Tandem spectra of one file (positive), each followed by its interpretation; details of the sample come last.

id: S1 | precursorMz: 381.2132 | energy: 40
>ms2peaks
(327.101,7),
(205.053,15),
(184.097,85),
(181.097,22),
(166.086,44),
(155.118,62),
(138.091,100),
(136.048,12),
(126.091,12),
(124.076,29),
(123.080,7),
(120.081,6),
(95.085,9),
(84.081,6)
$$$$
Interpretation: Low-mass fragments fit 155.118 C8H15N2O+, 138.091 C8H12NO+, 126.091 C7H12NO+, 124.076 C7H10NO+, 123.080 C8H11O+, 120.081 C8H10N+, 95.085 C7H11+, 84.081 C5H10N+. No confident formula. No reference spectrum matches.

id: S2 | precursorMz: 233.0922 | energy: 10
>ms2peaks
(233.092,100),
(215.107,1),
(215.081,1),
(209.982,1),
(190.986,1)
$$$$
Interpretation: The ion is C12H13N2O3+. This scan alone may not settle the call.

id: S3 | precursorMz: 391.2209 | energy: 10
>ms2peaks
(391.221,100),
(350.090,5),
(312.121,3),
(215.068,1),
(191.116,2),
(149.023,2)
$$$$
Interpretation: Tentative composition C19H32N2NaO5+.

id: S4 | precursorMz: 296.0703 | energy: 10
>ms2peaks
(296.070,100) C12H14N3O4S+ precursor,
(272.881,1),
(236.049,1) C10H10N3O2S+ (C2H4O2 lost),
(198.022,1) C8H8NO3S+ (piece *S(=O)(=O)c1ccc(NC(C)=O)cc1),
(136.076,1) C8H10NO+ (piece *c1ccc(NC(C)=O)cc1)
$$$$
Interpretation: Likely Acetyl-sulfamethoxazole, CC(=O)Nc1ccc(S(=O)(=O)Nc2cc(C)on2)cc1 (C12H13N3O4S, [M+H]+). Class: Benzene and substituted derivatives. (p = 0.82).
Candidates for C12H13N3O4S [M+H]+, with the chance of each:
- Acetyl-sulfamethoxazole, CC(=O)Nc1ccc(S(=O)(=O)Nc2cc(C)on2)cc1 (82%)
- other (18%)

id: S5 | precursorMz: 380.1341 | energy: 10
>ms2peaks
(380.134,100) C18H22NO8+ precursor,
(222.112,6) C12H16NO3+,
(205.084,1),
(204.102,2) C12H14NO2+,
(169.122,1) C10H17O2+
$$$$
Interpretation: Tentative composition C18H22NO8+. (p = 0.85).

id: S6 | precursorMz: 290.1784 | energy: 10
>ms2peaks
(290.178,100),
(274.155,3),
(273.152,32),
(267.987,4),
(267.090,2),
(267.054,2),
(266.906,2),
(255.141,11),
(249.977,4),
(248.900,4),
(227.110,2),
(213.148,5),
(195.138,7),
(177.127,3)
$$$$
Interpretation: Precursor loses NH3 to 273.152, H2O + NH3 to 255.141. Ranked ion formulas (unconfirmed): C14H28NO3S+ (score 0.12, explains 31%). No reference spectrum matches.

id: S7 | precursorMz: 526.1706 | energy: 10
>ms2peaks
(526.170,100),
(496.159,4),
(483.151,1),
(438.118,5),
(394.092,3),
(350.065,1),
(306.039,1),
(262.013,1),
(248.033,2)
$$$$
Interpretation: Precursor loses CH2O to 496.159. Ranked ion formulas (unconfirmed): C19H32N3O12S+ (score 0.09, explains 100%). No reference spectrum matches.

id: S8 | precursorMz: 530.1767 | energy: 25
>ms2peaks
(530.178,100) C24H25N7NaO6+ precursor,
(486.187,2) C23H25N7NaO4+ (CO2 lost),
(472.172,4) C22H23N7NaO4+ (C2H2O2 lost),
(428.146,3),
(296.066,2),
(178.227,2)
$$$$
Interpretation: Tentative composition C24H25N7NaO6+. (p = 0.76).
Candidates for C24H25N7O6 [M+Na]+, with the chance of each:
- O=C(O)CN1CCN(CC(=O)O)CC(=O)Nc2cc3c(Nc4ccccc4)ncnc3cc2NC(=O)C1 (10%)
- COc1ncc2ccc(=O)n(CCNC3CCC4C(C3)OC(=O)N4c3ccc4c(n3)NC(=O)CO4)c2n1 (4%)
- COc1ccc2ncc(=O)n(CCNC3CCC4C(C3)OC(=O)N4c3ccc4c(n3)NC(=O)CO4)c2n1 (3%)
- other (83%)

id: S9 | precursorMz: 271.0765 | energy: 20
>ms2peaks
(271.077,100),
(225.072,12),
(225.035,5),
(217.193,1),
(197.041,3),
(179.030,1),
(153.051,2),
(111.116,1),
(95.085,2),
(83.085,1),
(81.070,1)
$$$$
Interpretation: Precursor loses CH2O2 to 225.072, C2H6O to 225.035. Ranked ion formulas (unconfirmed): C16H12FO3+ (score 0.81, explains 73%); C14H16NaO2S+ (score 0.14, explains 61%). Under C16H12FO3+: peaks explained: 225.072 C15H10FO+, 197.041 C13H6FO+. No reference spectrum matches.

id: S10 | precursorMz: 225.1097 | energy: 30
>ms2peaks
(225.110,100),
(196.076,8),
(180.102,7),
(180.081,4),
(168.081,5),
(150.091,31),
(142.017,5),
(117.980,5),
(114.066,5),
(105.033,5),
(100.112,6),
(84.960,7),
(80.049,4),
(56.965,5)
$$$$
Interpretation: Low-mass fragments fit 150.091 C9H12NO+, 114.066 C4H8N3O+, 80.049 C5H6N+. No confident formula. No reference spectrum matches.

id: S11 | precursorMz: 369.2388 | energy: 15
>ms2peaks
(369.239,100) C19H33N2O5+ precursor,
(193.086,1),
(169.134,16) C9H17N2O+,
(100.076,2) C5H10NO+
$$$$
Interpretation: C19H33N2O5+; most likely C19H32N2O5 as [M+H]+. No structure assigned. (p = 0.79).

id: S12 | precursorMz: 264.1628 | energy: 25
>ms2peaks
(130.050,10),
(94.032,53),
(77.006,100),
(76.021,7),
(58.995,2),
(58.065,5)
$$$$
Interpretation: Ranked ion formulas (unconfirmed): C12H26NO3S+ (score 0.80, explains 84%). Top candidate: [M+H]+ of C12H25NO3S. Under C12H26NO3S+: assigned ions: 130.050 C5H8NO3+, 94.032 C2H8NOS+, 77.006 C2H5OS+, 76.021 C2H6NS+, 58.065 C3H8N+. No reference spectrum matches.

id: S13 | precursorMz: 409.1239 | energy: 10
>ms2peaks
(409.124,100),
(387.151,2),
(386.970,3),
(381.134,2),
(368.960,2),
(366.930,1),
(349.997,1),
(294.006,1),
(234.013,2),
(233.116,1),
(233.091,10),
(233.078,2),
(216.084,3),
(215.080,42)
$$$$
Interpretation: Precursor loses C6H8O6 to 233.091. No confident formula. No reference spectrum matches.

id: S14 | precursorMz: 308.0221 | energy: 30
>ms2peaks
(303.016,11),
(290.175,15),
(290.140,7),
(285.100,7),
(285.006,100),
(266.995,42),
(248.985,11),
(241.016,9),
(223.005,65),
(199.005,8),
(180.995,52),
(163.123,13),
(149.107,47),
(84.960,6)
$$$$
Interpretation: No confident formula. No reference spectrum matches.

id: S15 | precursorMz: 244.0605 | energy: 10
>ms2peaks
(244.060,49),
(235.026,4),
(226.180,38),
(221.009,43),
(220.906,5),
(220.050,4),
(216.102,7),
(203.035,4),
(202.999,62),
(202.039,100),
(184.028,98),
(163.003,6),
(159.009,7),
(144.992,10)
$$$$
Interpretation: Probably not a sample metabolite as such: calcium adduct ion, CaC8H13N4ONa+. This scan alone may not settle the call. (p = 0.71).

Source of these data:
Study organism: Homo sapiens
Dataset: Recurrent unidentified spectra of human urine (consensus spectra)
